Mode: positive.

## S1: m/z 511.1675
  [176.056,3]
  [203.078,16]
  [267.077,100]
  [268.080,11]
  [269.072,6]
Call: Ion formula probably C20H32N4NaO6S2+. Class: Carboxylic acids and derivatives. Estimated probability 0.88. Eluted at 39 s.

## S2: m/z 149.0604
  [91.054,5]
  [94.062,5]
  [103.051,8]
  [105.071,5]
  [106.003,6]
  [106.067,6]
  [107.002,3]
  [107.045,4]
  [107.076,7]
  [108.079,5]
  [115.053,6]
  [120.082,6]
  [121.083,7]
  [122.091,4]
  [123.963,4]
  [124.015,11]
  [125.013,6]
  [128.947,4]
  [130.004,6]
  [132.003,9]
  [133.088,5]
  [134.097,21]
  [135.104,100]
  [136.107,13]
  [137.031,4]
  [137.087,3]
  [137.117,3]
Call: Ion formula C9H9O2+; adduct and structure open. A better scan would help confirm this. Much of the strong signal is not assigned to this ion. Eluted at 39 s.

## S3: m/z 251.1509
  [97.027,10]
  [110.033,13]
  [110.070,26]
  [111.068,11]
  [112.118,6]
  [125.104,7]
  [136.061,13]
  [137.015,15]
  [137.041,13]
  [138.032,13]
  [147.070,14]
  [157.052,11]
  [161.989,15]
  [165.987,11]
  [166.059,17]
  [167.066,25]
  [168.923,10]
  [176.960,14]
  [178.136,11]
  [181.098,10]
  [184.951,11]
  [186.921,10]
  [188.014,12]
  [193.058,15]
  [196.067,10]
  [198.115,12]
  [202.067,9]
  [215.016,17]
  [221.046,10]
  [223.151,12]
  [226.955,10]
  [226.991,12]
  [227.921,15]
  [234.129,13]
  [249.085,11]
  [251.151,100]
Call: Ion formula probably C12H19N4O2+. A better scan would help confirm this. Much of the strong signal is not assigned to this ion. Eluted at 46 s.

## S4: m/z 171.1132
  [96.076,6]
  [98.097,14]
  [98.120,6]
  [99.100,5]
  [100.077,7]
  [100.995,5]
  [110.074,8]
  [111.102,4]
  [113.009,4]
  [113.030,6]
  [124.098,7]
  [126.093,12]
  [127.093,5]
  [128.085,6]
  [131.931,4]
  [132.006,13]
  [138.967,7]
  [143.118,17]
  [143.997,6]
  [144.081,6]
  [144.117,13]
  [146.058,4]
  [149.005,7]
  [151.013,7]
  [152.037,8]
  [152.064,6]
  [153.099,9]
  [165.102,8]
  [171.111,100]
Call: Likely formula C8H14N2O2 ([M+H]+, ion C8H15N2O2+). Eluted at 58 s.

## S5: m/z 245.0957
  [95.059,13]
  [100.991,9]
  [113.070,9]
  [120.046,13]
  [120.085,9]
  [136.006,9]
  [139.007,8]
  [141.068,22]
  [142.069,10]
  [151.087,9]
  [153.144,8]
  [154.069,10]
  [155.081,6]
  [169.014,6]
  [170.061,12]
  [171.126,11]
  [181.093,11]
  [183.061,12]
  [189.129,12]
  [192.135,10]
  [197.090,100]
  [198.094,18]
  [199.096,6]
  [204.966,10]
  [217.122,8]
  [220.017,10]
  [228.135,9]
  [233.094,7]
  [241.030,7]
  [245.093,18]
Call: [M+H]+ of C10H16N2O3S; a weak lead is CSCCC1NC(=O)C2CC(O)CN2C1=O or something close to it. A better scan would help confirm this. Estimated probability 0.55. Eluted at 69 s.
Chance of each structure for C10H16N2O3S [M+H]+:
CSCCC1NC(=O)C2CC(O)CN2C1=O (0.55)
other (0.45)
Assigned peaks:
95.059 C5H7N2+
113.070 C5H9N2O+
120.085 C5H14NS+
136.006 C3H6NO3S+
151.087 C8H11N2O+
154.069 C8H12NS+
155.081 C7H11N2O2+
197.090 C9H13N2O3+
245.093 precursor

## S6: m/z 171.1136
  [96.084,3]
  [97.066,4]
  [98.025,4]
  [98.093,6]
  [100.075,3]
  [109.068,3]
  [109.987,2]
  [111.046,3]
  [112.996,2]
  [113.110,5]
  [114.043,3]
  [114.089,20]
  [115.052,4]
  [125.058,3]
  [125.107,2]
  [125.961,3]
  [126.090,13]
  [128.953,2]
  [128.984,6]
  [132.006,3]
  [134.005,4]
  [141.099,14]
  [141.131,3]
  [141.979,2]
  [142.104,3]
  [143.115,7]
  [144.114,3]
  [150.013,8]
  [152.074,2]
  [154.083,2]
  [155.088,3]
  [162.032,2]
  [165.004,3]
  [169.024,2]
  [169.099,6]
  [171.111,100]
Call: Likely formula C8H14N2O2 ([M+H]+, ion C8H15N2O2+). Eluted at 76 s.

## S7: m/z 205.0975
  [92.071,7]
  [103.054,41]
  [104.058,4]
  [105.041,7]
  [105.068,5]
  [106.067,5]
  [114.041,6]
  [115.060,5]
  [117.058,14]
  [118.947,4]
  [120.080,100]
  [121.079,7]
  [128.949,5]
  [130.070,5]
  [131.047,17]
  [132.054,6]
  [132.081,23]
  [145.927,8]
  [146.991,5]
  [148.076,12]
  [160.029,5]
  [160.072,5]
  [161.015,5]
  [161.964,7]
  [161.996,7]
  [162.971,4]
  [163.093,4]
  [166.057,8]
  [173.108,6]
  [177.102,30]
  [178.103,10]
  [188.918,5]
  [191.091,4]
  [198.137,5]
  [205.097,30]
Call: Likely formula C11H12N2O2 ([M+H]+, ion C11H13N2O2+). Estimated probability 0.79. Eluted at 101 s.
Assigned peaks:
103.054 C8H7+
105.068 C8H9+
120.080 C8H10N+
131.047 C9H7O+
132.081 C9H10N+
148.076 C9H10NO+
177.102 C10H13N2O+
205.097 precursor

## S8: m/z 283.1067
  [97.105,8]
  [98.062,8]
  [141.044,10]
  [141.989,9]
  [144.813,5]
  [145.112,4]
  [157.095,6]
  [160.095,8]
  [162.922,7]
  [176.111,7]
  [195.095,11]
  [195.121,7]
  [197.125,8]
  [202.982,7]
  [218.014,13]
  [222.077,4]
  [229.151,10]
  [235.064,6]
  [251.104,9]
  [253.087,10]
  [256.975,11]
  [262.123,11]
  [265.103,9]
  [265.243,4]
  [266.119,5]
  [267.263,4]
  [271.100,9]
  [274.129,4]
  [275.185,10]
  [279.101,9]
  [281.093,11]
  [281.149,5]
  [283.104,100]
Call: Ion formula C14H16N2NaO3+; adduct and structure open. Another ion of the same compound would help confirm this. Eluted at 114 s.

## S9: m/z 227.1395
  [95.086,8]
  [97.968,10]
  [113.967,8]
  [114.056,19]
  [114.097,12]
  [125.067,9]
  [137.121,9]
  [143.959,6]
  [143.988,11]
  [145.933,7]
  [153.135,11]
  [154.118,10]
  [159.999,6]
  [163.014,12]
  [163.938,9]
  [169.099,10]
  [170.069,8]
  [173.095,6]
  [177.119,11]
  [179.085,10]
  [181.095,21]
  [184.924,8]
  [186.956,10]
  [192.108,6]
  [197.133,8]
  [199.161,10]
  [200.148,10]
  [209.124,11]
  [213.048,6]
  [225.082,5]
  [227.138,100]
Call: Ion formula C11H19N2O3+; adduct and structure open. A better scan would help confirm this. Eluted at 138 s.

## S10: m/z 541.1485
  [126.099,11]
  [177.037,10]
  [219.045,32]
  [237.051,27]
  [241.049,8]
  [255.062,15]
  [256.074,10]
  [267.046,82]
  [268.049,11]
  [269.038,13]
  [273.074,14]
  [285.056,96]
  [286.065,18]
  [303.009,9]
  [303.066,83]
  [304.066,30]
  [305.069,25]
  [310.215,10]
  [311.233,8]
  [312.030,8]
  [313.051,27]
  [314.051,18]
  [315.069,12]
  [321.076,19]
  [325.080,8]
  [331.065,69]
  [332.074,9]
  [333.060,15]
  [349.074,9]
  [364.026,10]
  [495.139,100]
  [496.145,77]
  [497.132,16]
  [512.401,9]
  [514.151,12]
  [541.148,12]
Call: Losses from the precursor: CH2O2 to 495.139. Formula candidates: C26H25N2O11+ (score 0.15, explains 100%); C19H29N2O16+ (score 0.09, explains 100%). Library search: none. Eluted at 159 s.

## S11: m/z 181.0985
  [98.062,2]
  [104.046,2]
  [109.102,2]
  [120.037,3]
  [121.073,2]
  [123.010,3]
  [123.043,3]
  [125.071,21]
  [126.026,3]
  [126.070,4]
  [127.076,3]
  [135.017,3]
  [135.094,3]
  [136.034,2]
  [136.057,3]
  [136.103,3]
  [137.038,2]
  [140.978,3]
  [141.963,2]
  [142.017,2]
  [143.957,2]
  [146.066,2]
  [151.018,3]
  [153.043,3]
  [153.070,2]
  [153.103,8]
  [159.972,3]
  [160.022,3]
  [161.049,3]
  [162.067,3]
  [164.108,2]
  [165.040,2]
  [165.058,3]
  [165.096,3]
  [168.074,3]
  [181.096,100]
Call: Ion formula probably C9H13N2O2+. Possibly formed in the source. Eluted at 159 s.

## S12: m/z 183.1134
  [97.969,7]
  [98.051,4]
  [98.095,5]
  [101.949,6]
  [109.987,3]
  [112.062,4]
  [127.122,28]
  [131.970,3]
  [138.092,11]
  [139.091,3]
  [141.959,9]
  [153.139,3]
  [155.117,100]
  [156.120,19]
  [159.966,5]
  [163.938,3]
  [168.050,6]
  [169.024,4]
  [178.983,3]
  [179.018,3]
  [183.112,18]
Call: Ion formula probably C9H15N2O2+. Estimated probability 0.64. Eluted at 178 s.
Chance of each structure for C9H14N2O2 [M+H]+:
Cyclo(dehydroala-Leu), C=C1NC(=O)C(CC(C)C)NC1=O (0.15)
other (0.85)
Assigned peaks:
98.095 C6H12N+
127.122 C7H15N2+
138.092 C8H12NO+
155.117 C8H15N2O+
183.112 precursor

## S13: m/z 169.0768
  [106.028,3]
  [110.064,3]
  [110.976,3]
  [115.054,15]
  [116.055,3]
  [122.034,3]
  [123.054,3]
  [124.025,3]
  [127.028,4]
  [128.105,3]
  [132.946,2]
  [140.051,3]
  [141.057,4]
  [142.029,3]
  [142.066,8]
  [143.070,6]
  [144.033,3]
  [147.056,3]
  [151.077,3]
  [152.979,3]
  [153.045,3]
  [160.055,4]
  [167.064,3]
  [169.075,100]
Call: Likely formula C11H8N2 ([M+H]+, ion C11H9N2+). Eluted at 178 s.

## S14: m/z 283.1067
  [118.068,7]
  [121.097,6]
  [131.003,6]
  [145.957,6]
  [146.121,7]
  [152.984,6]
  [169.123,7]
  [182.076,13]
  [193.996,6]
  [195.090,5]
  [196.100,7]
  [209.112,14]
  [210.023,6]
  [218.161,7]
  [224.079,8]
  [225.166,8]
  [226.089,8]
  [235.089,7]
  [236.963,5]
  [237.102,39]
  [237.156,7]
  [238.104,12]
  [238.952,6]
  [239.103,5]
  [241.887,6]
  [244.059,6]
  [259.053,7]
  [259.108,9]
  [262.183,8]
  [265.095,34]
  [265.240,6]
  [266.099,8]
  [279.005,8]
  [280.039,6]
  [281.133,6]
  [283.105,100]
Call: Ion formula probably C16H15N2O3+. A better scan would help confirm this. Eluted at 183 s.

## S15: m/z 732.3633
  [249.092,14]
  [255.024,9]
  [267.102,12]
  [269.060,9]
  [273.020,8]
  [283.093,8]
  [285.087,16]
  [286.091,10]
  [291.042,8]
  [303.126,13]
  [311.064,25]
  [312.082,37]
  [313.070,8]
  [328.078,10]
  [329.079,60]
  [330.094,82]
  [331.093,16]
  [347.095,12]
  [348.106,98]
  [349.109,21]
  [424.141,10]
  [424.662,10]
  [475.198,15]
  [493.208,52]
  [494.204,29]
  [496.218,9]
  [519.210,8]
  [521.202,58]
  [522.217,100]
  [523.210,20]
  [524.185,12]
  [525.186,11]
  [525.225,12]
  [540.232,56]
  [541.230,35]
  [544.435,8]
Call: Formula candidates: C38H54NO13+ (score 0.15, explains 100%). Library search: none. Eluted at 187 s.

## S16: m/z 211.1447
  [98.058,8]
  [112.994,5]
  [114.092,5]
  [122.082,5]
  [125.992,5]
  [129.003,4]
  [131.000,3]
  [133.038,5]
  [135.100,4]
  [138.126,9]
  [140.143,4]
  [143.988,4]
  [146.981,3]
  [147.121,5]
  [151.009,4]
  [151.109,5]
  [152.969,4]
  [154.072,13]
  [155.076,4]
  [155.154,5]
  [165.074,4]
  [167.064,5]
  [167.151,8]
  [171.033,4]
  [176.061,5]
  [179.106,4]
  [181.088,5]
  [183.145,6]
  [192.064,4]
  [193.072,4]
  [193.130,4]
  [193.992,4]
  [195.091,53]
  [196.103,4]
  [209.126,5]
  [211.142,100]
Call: Ion formula probably C11H19N2O2+. Eluted at 209 s.

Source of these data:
Source given for the study: mixed oral bacterial isolates
MS platform: maXis
Sample: material: biofilm extract
Data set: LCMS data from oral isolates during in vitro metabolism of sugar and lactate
Tags: oral bacteria
Repository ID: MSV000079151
